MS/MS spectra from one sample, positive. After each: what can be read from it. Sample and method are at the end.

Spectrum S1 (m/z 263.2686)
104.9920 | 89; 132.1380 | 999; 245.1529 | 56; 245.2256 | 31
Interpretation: Tentative composition C14H35N2O2+. Confidence 0.74. Elutes at 910 s.

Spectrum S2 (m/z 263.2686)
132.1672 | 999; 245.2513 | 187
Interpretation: Tentative composition C14H35N2O2+. A better scan would help confirm this. Much of the strong signal is not assigned to this ion. Elutes at 910 s.

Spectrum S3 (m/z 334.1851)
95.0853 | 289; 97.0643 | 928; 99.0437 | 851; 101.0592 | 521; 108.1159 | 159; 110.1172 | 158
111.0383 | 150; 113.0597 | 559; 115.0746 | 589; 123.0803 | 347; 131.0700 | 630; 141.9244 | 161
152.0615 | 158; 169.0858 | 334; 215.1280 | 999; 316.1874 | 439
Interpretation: Tentative composition C15H28NO7+. The call may need more than this one scan. Confidence 0.82. Elutes at 914 s.

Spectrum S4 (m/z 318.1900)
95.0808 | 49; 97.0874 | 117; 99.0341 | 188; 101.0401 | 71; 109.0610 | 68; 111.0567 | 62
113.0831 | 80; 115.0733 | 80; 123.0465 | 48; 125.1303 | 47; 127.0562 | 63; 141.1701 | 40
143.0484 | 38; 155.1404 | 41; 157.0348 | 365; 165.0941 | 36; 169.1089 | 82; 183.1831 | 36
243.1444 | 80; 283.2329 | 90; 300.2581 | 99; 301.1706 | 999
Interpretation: Ion formula C15H28NO6+; adduct and structure open. A better scan would help confirm this. Much of the strong signal is not assigned to this ion. Elutes at 922 s.

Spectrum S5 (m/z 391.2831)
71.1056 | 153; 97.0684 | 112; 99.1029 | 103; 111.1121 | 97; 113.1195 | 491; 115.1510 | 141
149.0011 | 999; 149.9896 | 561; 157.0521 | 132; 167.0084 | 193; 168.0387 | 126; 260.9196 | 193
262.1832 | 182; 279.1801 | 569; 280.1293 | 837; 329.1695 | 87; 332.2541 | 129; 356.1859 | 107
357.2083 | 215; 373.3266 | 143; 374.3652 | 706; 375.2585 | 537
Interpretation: Tentative composition C24H39O4+. Much of the strong signal is not assigned to this ion. Elutes at 923 s.

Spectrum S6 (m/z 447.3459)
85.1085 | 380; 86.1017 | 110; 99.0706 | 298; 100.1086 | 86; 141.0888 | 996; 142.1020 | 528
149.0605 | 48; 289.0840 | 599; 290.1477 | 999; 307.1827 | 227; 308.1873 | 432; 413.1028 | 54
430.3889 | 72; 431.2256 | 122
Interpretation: Tentative composition C28H47O4+. Much of the strong signal is not assigned to this ion. Elutes at 925 s.

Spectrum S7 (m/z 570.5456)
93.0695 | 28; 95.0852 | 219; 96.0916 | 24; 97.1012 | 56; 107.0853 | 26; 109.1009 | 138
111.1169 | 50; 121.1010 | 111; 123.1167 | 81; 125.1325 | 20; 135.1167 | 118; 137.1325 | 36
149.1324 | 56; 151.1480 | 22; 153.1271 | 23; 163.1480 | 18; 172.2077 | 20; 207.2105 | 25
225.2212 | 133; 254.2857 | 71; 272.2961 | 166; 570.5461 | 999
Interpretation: By mass alone: 149.1324 C11H17+, 135.1167 C10H15+, 123.1167 C9H15+, 121.1010 C9H13+, 111.1169 C8H15+, 109.1009 C8H13+, 97.1012 C7H13+, 95.0852 C7H11+. Formula: undetermined. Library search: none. Elutes at 928 s.

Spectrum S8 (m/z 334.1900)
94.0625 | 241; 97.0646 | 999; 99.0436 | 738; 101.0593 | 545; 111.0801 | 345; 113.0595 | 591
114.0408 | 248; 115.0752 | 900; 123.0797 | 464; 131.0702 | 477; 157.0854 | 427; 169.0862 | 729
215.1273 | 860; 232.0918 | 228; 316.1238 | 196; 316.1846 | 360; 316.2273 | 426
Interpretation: By mass alone: 157.0854 C8H13O3+, 131.0702 C6H11O3+, 115.0752 C6H11O2+, 113.0595 C6H9O2+, 111.0801 C7H11O+, 101.0593 C5H9O2+, 99.0436 C5H7O2+, 97.0646 C6H9O+. Formula: undetermined. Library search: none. Elutes at 929 s.

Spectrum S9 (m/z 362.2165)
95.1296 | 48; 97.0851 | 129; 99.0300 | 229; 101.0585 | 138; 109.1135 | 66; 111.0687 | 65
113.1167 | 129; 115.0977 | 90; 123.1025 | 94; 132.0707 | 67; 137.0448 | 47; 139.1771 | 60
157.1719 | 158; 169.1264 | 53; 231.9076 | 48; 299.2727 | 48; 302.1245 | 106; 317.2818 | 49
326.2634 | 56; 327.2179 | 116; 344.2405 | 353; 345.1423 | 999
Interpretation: Ion formula C17H32NO7+; adduct and structure open. A better scan would help confirm this. Elutes at 931 s.

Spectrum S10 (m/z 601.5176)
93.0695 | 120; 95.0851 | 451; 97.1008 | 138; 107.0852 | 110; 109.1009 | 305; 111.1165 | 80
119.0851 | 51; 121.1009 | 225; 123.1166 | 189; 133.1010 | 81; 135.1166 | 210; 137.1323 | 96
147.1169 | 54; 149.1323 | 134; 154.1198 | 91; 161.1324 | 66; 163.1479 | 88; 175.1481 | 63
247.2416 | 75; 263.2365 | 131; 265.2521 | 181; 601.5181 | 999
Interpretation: Main product ions: 109.1009 C8H13+, 95.0851 C7H11+. Ion C39H69O4+, likely [M+H-H2O]+ of C39H70O5; structure open. Confidence 0.83. Elutes at 931 s.

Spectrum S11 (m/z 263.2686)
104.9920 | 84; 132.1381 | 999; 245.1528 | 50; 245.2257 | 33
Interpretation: Tentative composition C14H35N2O2+. Confidence 0.74. Elutes at 933 s.

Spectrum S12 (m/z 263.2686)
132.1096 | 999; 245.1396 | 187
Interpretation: Tentative composition C14H35N2O2+. A better scan would help confirm this. Much of the strong signal is not assigned to this ion. Elutes at 934 s.

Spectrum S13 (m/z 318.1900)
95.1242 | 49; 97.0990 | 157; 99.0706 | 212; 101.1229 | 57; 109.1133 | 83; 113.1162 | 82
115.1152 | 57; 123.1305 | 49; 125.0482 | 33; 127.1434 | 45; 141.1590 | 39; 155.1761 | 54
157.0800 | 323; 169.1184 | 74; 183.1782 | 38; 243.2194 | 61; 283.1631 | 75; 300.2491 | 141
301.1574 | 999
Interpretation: Ion formula C15H28NO6+; adduct and structure open. A better scan would help confirm this. Much of the strong signal is not assigned to this ion. Elutes at 935 s.

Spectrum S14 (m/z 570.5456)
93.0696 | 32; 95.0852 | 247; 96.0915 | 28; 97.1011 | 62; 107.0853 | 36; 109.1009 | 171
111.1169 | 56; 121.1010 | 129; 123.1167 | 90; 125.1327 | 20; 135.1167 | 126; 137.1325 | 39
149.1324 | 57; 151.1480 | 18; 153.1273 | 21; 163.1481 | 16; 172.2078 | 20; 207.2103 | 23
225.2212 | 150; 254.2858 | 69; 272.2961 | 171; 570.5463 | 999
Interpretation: By mass alone: 149.1324 C11H17+, 135.1167 C10H15+, 123.1167 C9H15+, 121.1010 C9H13+, 111.1169 C8H15+, 109.1009 C8H13+, 97.1011 C7H13+, 95.0852 C7H11+. Formula: undetermined. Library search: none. Elutes at 939 s.

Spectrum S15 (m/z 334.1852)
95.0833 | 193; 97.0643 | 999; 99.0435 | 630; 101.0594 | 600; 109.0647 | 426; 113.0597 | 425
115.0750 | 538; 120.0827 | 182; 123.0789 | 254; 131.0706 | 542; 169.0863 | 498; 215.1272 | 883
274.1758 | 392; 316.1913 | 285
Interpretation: Tentative composition C15H28NO7+. The call may need more than this one scan. Confidence 0.82. Elutes at 942 s.

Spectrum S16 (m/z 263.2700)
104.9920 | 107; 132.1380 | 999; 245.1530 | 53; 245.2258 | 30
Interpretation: Tentative composition C14H35N2O2+. Confidence 0.74. Elutes at 944 s.

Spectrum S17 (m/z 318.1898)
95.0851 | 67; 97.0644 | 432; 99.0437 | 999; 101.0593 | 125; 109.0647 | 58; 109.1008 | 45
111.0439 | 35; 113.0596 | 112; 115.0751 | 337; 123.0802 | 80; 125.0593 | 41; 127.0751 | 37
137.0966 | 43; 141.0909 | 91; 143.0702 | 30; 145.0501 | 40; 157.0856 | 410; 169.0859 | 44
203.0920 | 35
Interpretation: Peaks explained: 99.0437 C5H7O2+, 97.0644 C6H9O+. Ion C15H28NO6+, likely [M+NH4]+ of C15H24O6; structure open. Confidence 0.87. Elutes at 946 s.
Possible structures for C15H24O6 [M+NH4]+ (probability): CC=COC1C(C2COC(C)(C)O2)OC2OC(C)(C)OC21, p=0.11; something else, p=0.89

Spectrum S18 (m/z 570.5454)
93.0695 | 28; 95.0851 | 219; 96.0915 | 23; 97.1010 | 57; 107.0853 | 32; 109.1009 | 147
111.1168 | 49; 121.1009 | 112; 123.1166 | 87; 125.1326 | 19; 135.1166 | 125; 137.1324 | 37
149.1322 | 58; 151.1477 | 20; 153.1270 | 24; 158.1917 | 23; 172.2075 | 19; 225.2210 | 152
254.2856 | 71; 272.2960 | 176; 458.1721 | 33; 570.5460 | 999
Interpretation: By mass alone: 149.1322 C11H17+, 135.1166 C10H15+, 123.1166 C9H15+, 121.1009 C9H13+, 111.1168 C8H15+, 109.1009 C8H13+, 97.1010 C7H13+, 95.0851 C7H11+. Formula: undetermined. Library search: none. Elutes at 952 s.

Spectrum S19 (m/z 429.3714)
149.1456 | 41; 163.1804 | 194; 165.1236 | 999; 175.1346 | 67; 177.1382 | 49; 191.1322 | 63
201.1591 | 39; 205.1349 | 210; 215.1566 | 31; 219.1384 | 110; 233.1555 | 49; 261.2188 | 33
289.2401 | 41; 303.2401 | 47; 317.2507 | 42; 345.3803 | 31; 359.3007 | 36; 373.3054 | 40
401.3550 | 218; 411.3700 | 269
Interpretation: Tentative composition C29H49O2+. A better scan would help confirm this. Much of the strong signal is not assigned to this ion. Elutes at 956 s.

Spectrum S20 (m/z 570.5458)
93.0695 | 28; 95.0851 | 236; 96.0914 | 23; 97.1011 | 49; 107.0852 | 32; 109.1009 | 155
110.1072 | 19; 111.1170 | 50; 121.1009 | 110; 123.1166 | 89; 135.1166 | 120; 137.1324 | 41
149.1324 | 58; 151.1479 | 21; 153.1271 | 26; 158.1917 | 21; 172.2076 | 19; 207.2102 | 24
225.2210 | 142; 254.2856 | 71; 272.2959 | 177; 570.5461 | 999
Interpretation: By mass alone: 149.1324 C11H17+, 135.1166 C10H15+, 123.1166 C9H15+, 121.1009 C9H13+, 111.1170 C8H15+, 109.1009 C8H13+, 97.1011 C7H13+, 95.0851 C7H11+. Formula: undetermined. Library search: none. Elutes at 962 s.

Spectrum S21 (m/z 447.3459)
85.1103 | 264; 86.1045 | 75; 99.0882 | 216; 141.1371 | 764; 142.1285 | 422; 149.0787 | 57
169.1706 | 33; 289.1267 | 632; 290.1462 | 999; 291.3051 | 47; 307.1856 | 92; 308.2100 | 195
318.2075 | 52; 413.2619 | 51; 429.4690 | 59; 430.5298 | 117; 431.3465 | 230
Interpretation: Tentative composition C28H47O4+. A better scan would help confirm this. Much of the strong signal is not assigned to this ion. Elutes at 963 s.

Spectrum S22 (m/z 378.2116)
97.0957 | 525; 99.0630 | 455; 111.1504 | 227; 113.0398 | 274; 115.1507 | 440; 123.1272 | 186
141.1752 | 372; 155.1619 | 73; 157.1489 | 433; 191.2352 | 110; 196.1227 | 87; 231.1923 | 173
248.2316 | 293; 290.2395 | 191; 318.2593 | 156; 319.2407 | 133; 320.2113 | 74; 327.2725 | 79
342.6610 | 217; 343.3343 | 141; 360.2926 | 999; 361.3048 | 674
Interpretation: Tentative composition C17H32NO8+. A better scan would help confirm this. Elutes at 964 s.

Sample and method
Species: Homo sapiens
Instrument: LTQ Velos ETD
Sample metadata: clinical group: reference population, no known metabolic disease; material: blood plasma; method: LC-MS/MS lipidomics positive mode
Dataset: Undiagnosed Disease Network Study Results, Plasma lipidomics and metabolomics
